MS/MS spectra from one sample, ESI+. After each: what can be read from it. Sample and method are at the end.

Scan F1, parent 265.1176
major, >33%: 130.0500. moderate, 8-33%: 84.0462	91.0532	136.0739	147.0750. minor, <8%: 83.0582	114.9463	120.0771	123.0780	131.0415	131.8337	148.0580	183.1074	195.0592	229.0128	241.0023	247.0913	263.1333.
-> The ion is C13H17N2O4+. A better scan would help confirm this. tR 2.0 min.

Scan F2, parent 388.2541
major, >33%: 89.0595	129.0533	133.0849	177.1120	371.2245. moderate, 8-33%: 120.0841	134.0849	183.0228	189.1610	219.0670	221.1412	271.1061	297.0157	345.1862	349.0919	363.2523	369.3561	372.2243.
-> [M+NH4]+ of C16H34O9, probably Octaethylene glycol, OCCOCCOCCOCCOCCOCCOCCOCCO. tR 1.8 min.

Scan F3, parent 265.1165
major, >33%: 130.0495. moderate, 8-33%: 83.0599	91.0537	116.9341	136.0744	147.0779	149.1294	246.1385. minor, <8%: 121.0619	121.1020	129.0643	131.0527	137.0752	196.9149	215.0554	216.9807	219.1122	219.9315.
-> Mass differences fit C5H7NO3 to 136.0744. Fragments with one fitting formula: 130.0495 C5H8NO3+, 91.0537 C7H7+, 83.0599 C4H7N2+. Commonly read as 91.0537 (benzyl or tropylium), though other structures fit. tR 1.8 min.

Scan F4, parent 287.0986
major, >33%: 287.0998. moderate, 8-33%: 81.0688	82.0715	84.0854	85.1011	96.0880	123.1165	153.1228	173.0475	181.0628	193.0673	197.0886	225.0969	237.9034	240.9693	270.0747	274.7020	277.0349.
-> Fragments with one fitting formula: 123.1165 C9H15+, 85.1011 C6H13+, 81.0688 C6H9+. tR 1.9 min.

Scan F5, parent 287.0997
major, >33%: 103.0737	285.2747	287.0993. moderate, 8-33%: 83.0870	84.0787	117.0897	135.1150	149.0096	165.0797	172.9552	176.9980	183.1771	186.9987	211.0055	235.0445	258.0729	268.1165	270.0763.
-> The ion is C13H16N2NaO4+. This ion alone may not settle the call. tR 2.0 min.

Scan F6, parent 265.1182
major, >33%: 130.0498 [C5H8NO3+]. moderate, 8-33%: 83.0880	84.0413	91.0544 [C7H7+]	95.0827	107.0516	123.1176	131.0555	136.0781	147.0824	181.1103	195.0176	198.0805	243.0670	245.0382. minor, <8%: 120.0775	213.0751	226.8967.
-> [M+H]+ of C13H16N2O4; best candidate, uncertain: Phenylacetylglutamine, NC(=O)CCC(NC(=O)Cc1ccccc1)C(=O)O. tR 1.8 min.
Structure candidates for C13H16N2O4 [M+H]+, most likely first: Phenylacetylglutamine, NC(=O)CCC(NC(=O)Cc1ccccc1)C(=O)O (0.58); something else (0.42)

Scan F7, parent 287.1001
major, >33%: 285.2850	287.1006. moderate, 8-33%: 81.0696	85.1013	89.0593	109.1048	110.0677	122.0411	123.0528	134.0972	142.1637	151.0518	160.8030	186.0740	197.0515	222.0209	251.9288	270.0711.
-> Mass differences fit NH3 to 270.0711. Fragments with one fitting formula: 89.0593 C4H9O2+, 81.0696 C6H9+. Commonly read as 89.0593 (polyethylene glycol unit), though other structures fit. tR 2.0 min.

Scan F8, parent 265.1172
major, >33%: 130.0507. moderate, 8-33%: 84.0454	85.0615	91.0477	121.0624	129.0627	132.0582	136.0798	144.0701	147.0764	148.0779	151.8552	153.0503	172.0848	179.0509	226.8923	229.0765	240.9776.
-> The ion is C13H17N2O4+. A better scan would help confirm this. tR 1.8 min.

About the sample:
Source: Homo sapiens
Acquired on: maXis
Run details: method: maXis QTOF LC-MS
Study: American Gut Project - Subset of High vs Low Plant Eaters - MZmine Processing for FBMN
